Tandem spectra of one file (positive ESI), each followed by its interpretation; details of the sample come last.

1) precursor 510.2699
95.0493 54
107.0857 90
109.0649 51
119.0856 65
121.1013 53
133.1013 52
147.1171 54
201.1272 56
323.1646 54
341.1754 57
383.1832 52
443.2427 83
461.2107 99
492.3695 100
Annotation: Fragments with one fitting formula: 147.1171 C11H15+, 133.1013 C10H13+, 121.1013 C9H13+, 119.0856 C9H11+, 109.0649 C7H9O+, 107.0857 C8H11+, 95.0493 C6H7O+. Retention 9.8 min.

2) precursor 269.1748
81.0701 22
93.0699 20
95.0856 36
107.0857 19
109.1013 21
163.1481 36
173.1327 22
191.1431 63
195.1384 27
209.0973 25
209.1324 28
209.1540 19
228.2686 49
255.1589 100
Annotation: C15H25O4+; most likely C15H24O4 as [M+H]+. No structure assigned. Confidence 0.88. Retention 9.8 min.
Peak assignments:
- 255.1589 C14H23O4+ (loss of CH2)
- 209.1540 C13H21O2+ (loss of C2H4O2)
- 195.1384 C12H19O2+ (loss of C3H6O2)
- 191.1431 C13H19O+ (loss of C2H6O3)
- 173.1327 C13H17+ (loss of C2H8O4)
- 163.1481 C12H19+
- 109.1013 C8H13+
- 107.0857 C8H11+
- 95.0856 C7H11+
- 93.0699 C7H9+
- 81.0701 C6H9+

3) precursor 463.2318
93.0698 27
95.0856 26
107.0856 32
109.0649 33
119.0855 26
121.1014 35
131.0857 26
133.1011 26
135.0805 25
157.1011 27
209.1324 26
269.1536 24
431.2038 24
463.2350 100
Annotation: Ion formula probably C25H35O8+. A better scan would help confirm this. Confidence 0.69. Retention 9.9 min.
Peak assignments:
- 463.2350 C25H35O8+ precursor
- 269.1536 C18H21O2+
- 209.1324 C16H17+
- 157.1011 C12H13+
- 135.0805 C9H11O+
- 133.1011 C10H13+
- 131.0857 C10H11+
- 121.1014 C9H13+
- 119.0855 C9H11+
- 109.0649 C7H9O+
- 107.0856 C8H11+
- 95.0856 C7H11+
- 93.0698 C7H9+

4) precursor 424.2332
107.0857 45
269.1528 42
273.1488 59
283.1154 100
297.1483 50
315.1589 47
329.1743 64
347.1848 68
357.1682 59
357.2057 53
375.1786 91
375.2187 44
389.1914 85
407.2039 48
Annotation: C22H34NO7+; most likely C22H30O7 as [M+NH4]+. No structure assigned. Confidence 0.96. Retention 9.9 min.
Peak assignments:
- 375.1786 C21H27O6+ (loss of CH7NO)
- 357.1682 C21H25O5+ (loss of CH9NO2)
- 347.1848 C20H27O5+ (loss of C2H7NO2)
- 329.1743 C20H25O4+ (loss of C2H9NO3)
- 315.1589 C19H23O4+
- 297.1483 C19H21O3+
- 273.1488 C17H21O3+
- 107.0857 C8H11+

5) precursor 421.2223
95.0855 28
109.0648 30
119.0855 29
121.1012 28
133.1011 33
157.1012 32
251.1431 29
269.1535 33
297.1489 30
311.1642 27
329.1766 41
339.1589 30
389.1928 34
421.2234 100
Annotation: Ion formula C23H33O7+; adduct and structure open. Confidence 0.99. Retention 10.0 min.
Peak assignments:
- 421.2234 C23H33O7+ precursor
- 339.1589 C21H23O4+ (loss of C2H10O3)
- 311.1642 C20H23O3+
- 269.1535 C18H21O2+
- 157.1012 C12H13+
- 133.1011 C10H13+
- 121.1012 C9H13+
- 119.0855 C9H11+
- 109.0648 C7H9O+
- 95.0855 C7H11+

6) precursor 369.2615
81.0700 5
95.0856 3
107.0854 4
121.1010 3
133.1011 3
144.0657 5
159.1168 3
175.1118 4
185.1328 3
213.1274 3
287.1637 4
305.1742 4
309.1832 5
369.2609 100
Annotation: Ion formula C19H38NaO5+; adduct and structure open. Class: Fatty Acyls. This ion alone may not settle the call. Confidence 0.93. Retention 10.0 min.
Peak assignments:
- 369.2609 C19H38NaO5+ precursor
- 185.1328 C14H17+
- 175.1118 C12H15O+
- 159.1168 C12H15+
- 133.1011 C10H13+
- 121.1010 C9H13+
- 107.0854 C8H11+
- 95.0856 C7H11+
- 81.0700 C6H9+

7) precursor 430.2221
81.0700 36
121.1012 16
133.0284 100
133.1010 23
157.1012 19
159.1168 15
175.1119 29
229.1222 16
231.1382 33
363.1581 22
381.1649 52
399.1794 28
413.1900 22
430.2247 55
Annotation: Ion formula probably C24H32NO6+. Confidence 0.82. Retention 10.0 min.
Peak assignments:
- 430.2247 C24H32NO6+ precursor
- 399.1794 C23H27O6+ (loss of CH5N)
- 363.1581 C23H23O4+ (loss of CH9NO2)
- 231.1382 C15H19O2+
- 229.1222 C15H17O2+
- 175.1119 C12H15O+
- 159.1168 C12H15+
- 157.1012 C12H13+
- 133.1010 C10H13+
- 133.0284 C8H5O2+
- 121.1012 C9H13+
- 81.0700 C6H9+

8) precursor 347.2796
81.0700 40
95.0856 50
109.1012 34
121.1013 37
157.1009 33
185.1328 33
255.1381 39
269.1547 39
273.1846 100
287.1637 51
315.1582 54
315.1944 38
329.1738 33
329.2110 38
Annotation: Ion formula C19H39O5+; adduct and structure open. A better scan would help confirm this. Much of the strong signal is not assigned to this ion. Retention 10.0 min.

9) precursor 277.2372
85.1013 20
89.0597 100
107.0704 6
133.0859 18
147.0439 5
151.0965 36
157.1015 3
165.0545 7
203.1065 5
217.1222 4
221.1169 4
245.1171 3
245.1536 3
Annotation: Tentatively 2-[2-(2-nonoxyethoxy)ethoxy]ethanol, CCCCCCCCCOCCOCCOCCO (C15H32O4, [M+H]+). Confidence 0.60. Retention 10.0 min.
Peak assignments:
- 151.0965 C6H15O4+
- 107.0704 C4H11O3+
- 85.1013 C6H13+
Candidates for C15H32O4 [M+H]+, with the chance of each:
- 0.60 2-[2-(2-nonoxyethoxy)ethoxy]ethanol, CCCCCCCCCOCCOCCOCCO
- 0.40 not listed

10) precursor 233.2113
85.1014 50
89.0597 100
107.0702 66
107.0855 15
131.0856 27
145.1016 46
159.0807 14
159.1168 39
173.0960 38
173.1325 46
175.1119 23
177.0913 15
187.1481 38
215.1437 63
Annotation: C13H29O3+; most likely C13H28O3 as [M+H]+. No structure assigned. Retention 10.0 min.

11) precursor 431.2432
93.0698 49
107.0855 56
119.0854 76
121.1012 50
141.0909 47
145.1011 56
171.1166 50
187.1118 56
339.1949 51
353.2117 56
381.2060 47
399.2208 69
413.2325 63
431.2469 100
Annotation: Tentatively COC1(C)OC2C(C)=CCC3C(C(C)C)=CC(=O)OC3(C)CCC(C)=C3OC(=O)C1C32 (C25H34O6, [M+H]+). Confidence 0.61. Retention 10.0 min.
Peak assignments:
- 431.2469 C25H35O6+ precursor
- 413.2325 C25H33O5+ (loss of H2O)
- 381.2060 C24H29O4+ (loss of CH6O2)
- 353.2117 C23H29O3+ (loss of C2H6O3)
- 339.1949 C22H27O3+ (loss of C3H8O3)
- 187.1118 C13H15O+
- 171.1166 C13H15+
- 145.1011 C11H13+
- 141.0909 C8H13O2+
- 121.1012 C9H13+
- 119.0854 C9H11+
- 107.0855 C8H11+
- 93.0698 C7H9+
Candidates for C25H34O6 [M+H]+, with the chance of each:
- 0.61 COC1(C)OC2C(C)=CCC3C(C(C)C)=CC(=O)OC3(C)CCC(C)=C3OC(=O)C1C32
- 0.39 not listed

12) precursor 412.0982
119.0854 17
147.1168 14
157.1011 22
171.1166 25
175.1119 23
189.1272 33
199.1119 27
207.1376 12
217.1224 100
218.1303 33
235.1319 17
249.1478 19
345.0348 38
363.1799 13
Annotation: Candidate ion formulas, none certain: C16H18N3O10+ (score 0.84, explains 91%). The first would be C16H17N3O10 as [M+H]+. If C16H18N3O10+: fragments: 345.0348 C15H9N2O8+, 217.1224 C14H17O2+, 199.1119 C14H15O+, 189.1272 C13H17O+, 175.1119 C12H15O+, 171.1166 C13H15+, 157.1011 C12H13+, 147.1168 C11H15+, 119.0854 C9H11+. Retention 10.0 min.

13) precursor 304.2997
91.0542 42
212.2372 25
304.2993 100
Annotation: Benzododecinium, CCCCCCCCCCCC[N+](C)(C)Cc1ccccc1 or a close isomer (C21H38N, [M]+). Confidence 0.97. Retention 10.1 min.
Peak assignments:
- 304.2993 C21H38N+ precursor
- 212.2372 C14H30N+ (loss of C7H8)
- 91.0542 C7H7+
Candidates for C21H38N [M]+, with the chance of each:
- 0.97 Benzododecinium, CCCCCCCCCCCC[N+](C)(C)Cc1ccccc1
- 0.03 not listed

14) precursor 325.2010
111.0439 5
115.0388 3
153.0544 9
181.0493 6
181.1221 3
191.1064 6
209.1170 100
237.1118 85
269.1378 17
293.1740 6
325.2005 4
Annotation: C18H29O5+; most likely C18H28O5 as [M+H]+. No structure assigned. Confidence 0.84. Retention 10.1 min.
Peak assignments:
- 325.2005 C18H29O5+ precursor
- 293.1740 C17H25O4+ (loss of CH4O)
- 269.1378 C14H21O5+ (loss of C4H8)
- 237.1118 C13H17O4+ (loss of C5H12O)
- 209.1170 C12H17O3+
- 191.1064 C12H15O2+
- 181.0493 C9H9O4+
- 153.0544 C8H9O3+
- 111.0439 C6H7O2+

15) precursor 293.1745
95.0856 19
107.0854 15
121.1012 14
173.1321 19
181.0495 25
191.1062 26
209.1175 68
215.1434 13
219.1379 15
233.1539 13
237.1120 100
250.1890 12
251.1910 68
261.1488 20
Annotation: C17H25O4+; most likely C17H24O4 as [M+H]+. No structure assigned. Confidence 0.80. Retention 10.1 min.
Peak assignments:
- 261.1488 C16H21O3+ (loss of CH4O)
- 237.1120 C13H17O4+ (loss of C4H8)
- 233.1539 C15H21O2+ (loss of C2H4O2)
- 219.1379 C14H19O2+ (loss of C3H6O2)
- 215.1434 C15H19O+ (loss of C2H6O3)
- 209.1175 C12H17O3+ (loss of C5H8O)
- 191.1062 C12H15O2+
- 181.0495 C9H9O4+
- 173.1321 C13H17+
- 121.1012 C9H13+
- 107.0854 C8H11+
- 95.0856 C7H11+

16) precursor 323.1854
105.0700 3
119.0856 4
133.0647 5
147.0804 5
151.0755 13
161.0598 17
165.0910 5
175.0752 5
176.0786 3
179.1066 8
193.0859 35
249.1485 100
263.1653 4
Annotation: C18H27O5+; most likely C18H26O5 as [M+H]+. No structure assigned. Confidence 0.86. Retention 10.1 min.
Peak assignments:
- 249.1485 C15H21O3+ (loss of C3H6O2)
- 193.0859 C11H13O3+
- 179.1066 C11H15O2+
- 175.0752 C11H11O2+
- 165.0910 C10H13O2+
- 161.0598 C10H9O2+
- 151.0755 C9H11O2+
- 147.0804 C10H11O+
- 133.0647 C9H9O+
- 119.0856 C9H11+

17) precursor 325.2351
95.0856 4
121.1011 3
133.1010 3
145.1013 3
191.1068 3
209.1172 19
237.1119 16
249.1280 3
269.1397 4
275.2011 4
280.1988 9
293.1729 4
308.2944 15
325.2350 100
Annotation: Fragments with one fitting formula: 121.1011 C9H13+, 95.0856 C7H11+. Retention 10.2 min.

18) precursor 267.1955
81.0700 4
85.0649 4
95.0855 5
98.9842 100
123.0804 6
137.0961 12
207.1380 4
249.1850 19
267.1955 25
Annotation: C16H27O3+; most likely C16H26O3 as [M+H]+. No structure assigned. Much of the strong signal is not assigned to this ion. Retention 10.2 min.

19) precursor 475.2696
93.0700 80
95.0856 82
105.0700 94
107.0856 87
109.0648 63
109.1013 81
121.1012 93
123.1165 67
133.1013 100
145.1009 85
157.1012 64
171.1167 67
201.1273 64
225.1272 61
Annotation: Ion formula probably C25H40NaO7+. This ion alone may not settle the call. Confidence 0.61. Retention 10.2 min.
Peak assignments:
- 225.1272 C16H17O+
- 201.1273 C14H17O+
- 171.1167 C13H15+
- 157.1012 C12H13+
- 145.1009 C11H13+
- 133.1013 C10H13+
- 123.1165 C9H15+
- 121.1012 C9H13+
- 109.1013 C8H13+
- 109.0648 C7H9O+
- 107.0856 C8H11+
- 105.0700 C8H9+
- 95.0856 C7H11+
- 93.0700 C7H9+

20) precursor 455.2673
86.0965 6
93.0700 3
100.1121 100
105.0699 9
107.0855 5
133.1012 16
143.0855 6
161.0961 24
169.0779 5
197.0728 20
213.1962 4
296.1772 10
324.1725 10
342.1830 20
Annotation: Fragments with one fitting formula: 143.0855 C11H11+, 133.1012 C10H13+, 105.0699 C8H9+, 100.1121 C6H14N+, 86.0965 C5H12N+. Retention 10.2 min.

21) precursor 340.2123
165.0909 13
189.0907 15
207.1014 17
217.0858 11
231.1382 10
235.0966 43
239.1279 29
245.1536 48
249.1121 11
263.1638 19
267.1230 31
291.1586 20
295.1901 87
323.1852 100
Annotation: C18H30NO5+; most likely C18H26O5 as [M+NH4]+. No structure assigned. Confidence 0.86. Retention 10.2 min.
Peak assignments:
- 323.1852 C18H27O5+ (loss of NH3)
- 295.1901 C17H27O4+ (loss of CH3NO)
- 291.1586 C17H23O4+ (loss of CH7NO)
- 267.1230 C14H19O5+ (loss of C4H11N)
- 263.1638 C16H23O3+ (loss of C2H7NO2)
- 245.1536 C16H21O2+ (loss of C2H9NO3)
- 239.1279 C13H19O4+
- 231.1382 C15H19O2+
- 207.1014 C12H15O3+
- 165.0909 C10H13O2+

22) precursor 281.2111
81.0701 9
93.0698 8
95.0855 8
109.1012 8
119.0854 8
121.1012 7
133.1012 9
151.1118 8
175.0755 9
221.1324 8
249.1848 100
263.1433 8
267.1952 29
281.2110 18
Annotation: C17H29O3+; most likely C17H28O3 as [M+H]+. No structure assigned. Confidence 0.88. Retention 10.3 min.
Peak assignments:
- 281.2110 C17H29O3+ precursor
- 267.1952 C16H27O3+ (loss of CH2)
- 249.1848 C16H25O2+ (loss of CH4O)
- 151.1118 C10H15O+
- 133.1012 C10H13+
- 121.1012 C9H13+
- 119.0854 C9H11+
- 109.1012 C8H13+
- 95.0855 C7H11+
- 93.0698 C7H9+
- 81.0701 C6H9+

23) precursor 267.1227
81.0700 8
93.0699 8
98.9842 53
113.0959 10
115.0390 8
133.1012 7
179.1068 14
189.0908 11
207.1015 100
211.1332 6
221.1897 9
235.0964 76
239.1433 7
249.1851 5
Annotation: C14H19O5+; most likely C14H18O5 as [M+H]+. No structure assigned. Confidence 0.87. Retention 10.3 min.
Peak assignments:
- 235.0964 C13H15O4+ (loss of CH4O)
- 211.1332 C12H19O3+ (loss of C2O2)
- 207.1015 C12H15O3+ (loss of C2H4O2)
- 189.0908 C12H13O2+ (loss of C2H6O3)
- 179.1068 C11H15O2+ (loss of C3H4O3)
- 133.1012 C10H13+
- 115.0390 C5H7O3+
- 113.0959 C7H13O+
- 93.0699 C7H9+
- 81.0700 C6H9+

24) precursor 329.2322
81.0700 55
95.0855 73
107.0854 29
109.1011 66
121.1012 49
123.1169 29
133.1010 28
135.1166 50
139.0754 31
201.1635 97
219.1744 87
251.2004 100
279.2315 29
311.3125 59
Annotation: C18H33O5+; most likely C18H32O5 as [M+H]+. No structure assigned. Confidence 0.86. Retention 10.3 min.
Peak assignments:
- 251.2004 C16H27O2+ (loss of C2H6O3)
- 219.1744 C15H23O+
- 201.1635 C15H21+
- 139.0754 C8H11O2+
- 135.1166 C10H15+
- 133.1010 C10H13+
- 123.1169 C9H15+
- 121.1012 C9H13+
- 109.1011 C8H13+
- 107.0854 C8H11+
- 95.0855 C7H11+
- 81.0700 C6H9+

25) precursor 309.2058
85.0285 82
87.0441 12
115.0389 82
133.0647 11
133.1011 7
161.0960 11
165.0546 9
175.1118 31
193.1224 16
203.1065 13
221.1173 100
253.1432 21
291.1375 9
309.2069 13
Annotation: C18H29O4+; most likely C18H28O4 as [M+H]+. No structure assigned. Confidence 0.84. Retention 10.3 min.
Peak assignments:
- 309.2069 C18H29O4+ precursor
- 253.1432 C14H21O4+ (loss of C4H8)
- 221.1173 C13H17O3+ (loss of C5H12O)
- 193.1224 C12H17O2+
- 175.1118 C12H15O+
- 165.0546 C9H9O3+
- 161.0960 C11H13O+
- 133.1011 C10H13+
- 133.0647 C9H9O+
- 115.0389 C5H7O3+
- 87.0441 C4H7O2+
- 85.0285 C4H5O2+

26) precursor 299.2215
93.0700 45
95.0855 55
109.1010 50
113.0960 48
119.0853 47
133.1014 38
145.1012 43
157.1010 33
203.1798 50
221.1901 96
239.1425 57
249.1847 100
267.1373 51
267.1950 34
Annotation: C17H31O4+; most likely C17H30O4 as [M+H]+. No structure assigned. Confidence 0.89. Retention 10.3 min.
Peak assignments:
- 267.1950 C16H27O3+ (loss of CH4O)
- 249.1847 C16H25O2+ (loss of CH6O2)
- 221.1901 C15H25O+ (loss of C2H6O3)
- 203.1798 C15H23+ (loss of C2H8O4)
- 157.1010 C12H13+
- 145.1012 C11H13+
- 133.1014 C10H13+
- 119.0853 C9H11+
- 113.0960 C7H13O+
- 109.1010 C8H13+
- 95.0855 C7H11+
- 93.0700 C7H9+

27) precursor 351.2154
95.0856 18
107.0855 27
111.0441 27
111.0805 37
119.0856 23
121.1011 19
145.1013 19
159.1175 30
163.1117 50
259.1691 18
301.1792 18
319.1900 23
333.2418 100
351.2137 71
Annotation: Mass differences fit CH4O to 319.1900. Fragments with one fitting formula: 159.1175 C12H15+, 145.1013 C11H13+, 121.1011 C9H13+, 119.0856 C9H11+, 111.0805 C7H11O+, 111.0441 C6H7O2+, 107.0855 C8H11+, 95.0856 C7H11+. Retention 10.3 min.

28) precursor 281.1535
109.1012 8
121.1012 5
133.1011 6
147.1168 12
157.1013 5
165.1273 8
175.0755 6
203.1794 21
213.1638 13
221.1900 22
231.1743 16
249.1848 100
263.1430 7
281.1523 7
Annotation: Ion formula probably C19H21O2+. Much of the strong signal is not assigned to this ion. Retention 10.3 min.

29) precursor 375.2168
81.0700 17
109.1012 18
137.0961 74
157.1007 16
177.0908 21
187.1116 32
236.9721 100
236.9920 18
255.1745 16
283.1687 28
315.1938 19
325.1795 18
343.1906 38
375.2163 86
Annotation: Ion formula C22H31O5+; adduct and structure open. Confidence 1.00. Retention 10.3 min.
Peak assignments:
- 375.2163 C22H31O5+ precursor
- 343.1906 C21H27O4+ (loss of CH4O)
- 325.1795 C21H25O3+ (loss of CH6O2)
- 315.1938 C20H27O3+ (loss of C2H4O2)
- 283.1687 C19H23O2+ (loss of C3H8O3)
- 255.1745 C18H23O+
- 187.1116 C13H15O+
- 177.0908 C11H13O2+
- 157.1007 C12H13+
- 137.0961 C9H13O+
- 109.1012 C8H13+
- 81.0700 C6H9+

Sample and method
Source given for the study: environmental samples
Acquired on: Q Exactive
This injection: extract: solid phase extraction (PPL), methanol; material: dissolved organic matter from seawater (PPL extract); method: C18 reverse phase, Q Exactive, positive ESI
Title: Lab ETNP 2017 and 2018
Tags: DOM, marine metabolomes
